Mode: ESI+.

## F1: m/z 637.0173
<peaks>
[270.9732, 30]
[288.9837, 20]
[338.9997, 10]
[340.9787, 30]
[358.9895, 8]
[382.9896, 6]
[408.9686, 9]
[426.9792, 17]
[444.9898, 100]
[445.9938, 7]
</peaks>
Reads as inorganic or metal-containing ion. Collision energy 25.

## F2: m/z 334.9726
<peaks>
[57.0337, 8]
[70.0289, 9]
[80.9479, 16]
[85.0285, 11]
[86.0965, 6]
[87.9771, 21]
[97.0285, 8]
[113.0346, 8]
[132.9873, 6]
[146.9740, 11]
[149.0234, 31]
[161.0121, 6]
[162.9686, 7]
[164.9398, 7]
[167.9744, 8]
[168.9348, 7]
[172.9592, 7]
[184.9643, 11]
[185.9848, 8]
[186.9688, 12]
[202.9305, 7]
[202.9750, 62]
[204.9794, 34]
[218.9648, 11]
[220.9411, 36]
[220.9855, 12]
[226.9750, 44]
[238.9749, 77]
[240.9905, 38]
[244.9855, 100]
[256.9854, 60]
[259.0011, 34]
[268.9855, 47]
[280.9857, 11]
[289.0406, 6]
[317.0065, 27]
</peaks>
Reads as inorganic or metal-containing ion. Collision energy 30.

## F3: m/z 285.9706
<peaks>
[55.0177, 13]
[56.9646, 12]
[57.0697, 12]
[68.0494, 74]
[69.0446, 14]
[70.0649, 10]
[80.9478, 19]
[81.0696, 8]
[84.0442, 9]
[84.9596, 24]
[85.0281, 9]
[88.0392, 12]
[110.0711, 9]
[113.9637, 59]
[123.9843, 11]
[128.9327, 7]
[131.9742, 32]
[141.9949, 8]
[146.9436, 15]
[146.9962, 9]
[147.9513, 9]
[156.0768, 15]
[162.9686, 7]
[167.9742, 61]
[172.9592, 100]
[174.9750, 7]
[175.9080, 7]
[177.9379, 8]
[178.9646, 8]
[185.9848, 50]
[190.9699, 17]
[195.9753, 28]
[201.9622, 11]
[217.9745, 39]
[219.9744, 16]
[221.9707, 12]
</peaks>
Reads as inorganic or metal-containing ion. Collision energy 30.

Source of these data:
Study organism: Homo sapiens
Data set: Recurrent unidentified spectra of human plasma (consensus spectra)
